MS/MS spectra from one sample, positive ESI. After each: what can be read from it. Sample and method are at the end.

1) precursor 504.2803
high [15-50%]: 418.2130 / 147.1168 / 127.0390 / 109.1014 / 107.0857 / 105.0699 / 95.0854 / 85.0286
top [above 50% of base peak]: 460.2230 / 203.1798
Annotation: Likely formula C24H38O10 ([M+NH4]+, ion C24H42NO10+). Class: Prenol lipids. Eluted at 221 s.

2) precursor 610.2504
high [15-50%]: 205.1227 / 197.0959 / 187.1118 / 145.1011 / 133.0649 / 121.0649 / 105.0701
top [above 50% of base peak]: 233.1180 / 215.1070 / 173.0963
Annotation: Likely formula C29H36O13 ([M+NH4]+, ion C29H40NO13+). Eluted at 225 s.

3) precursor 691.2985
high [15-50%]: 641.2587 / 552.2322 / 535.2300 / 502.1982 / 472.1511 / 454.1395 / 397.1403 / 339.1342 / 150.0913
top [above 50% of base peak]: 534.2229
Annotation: Tentative composition C36H43N4O10+. Eluted at 231 s.

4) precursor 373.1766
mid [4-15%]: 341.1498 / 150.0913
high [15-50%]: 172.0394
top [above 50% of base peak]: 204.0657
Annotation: Tentative composition C20H25N2O5+. Eluted at 243 s.

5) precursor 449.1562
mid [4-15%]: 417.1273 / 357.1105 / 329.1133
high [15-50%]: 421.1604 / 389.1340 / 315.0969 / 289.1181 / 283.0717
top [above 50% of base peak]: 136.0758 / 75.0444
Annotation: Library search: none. No confident formula. Losses from the precursor: CO to 421.1604, C2H4O2 to 389.1340. Small ions: 136.0758 C8H10NO+, 75.0444 C3H7O2+. Eluted at 244 s.

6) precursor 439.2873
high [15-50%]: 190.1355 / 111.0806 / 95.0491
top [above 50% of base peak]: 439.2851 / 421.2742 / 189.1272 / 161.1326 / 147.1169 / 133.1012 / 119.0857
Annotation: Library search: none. No confident formula. Small ions: 161.1326 C12H17+, 147.1169 C11H15+, 133.1012 C10H13+. Eluted at 266 s.

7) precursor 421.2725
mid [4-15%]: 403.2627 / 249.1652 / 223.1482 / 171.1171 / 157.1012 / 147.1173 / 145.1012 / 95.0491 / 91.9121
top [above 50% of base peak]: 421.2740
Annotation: Tentative composition C28H37O3+. This scan alone may not settle the call. Eluted at 266 s.

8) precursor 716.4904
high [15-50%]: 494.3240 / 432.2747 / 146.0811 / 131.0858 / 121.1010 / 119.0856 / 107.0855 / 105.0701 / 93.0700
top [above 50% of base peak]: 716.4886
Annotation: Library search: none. Formula candidates: C45H66NO6+ (91% of fragment height). Small ions: 119.0856 C9H11+, 107.0855 C8H11+, 105.0701 C8H9+. Eluted at 270 s.

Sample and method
Organism or sample type: Cucumis melo
Acquired on: Q Exactive
Study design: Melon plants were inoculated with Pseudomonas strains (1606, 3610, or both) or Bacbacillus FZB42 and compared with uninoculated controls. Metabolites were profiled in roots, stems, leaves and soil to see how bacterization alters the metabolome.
Sample metadata: treatment: uninoculated control; material: leaf 6
Study: bacterized plants
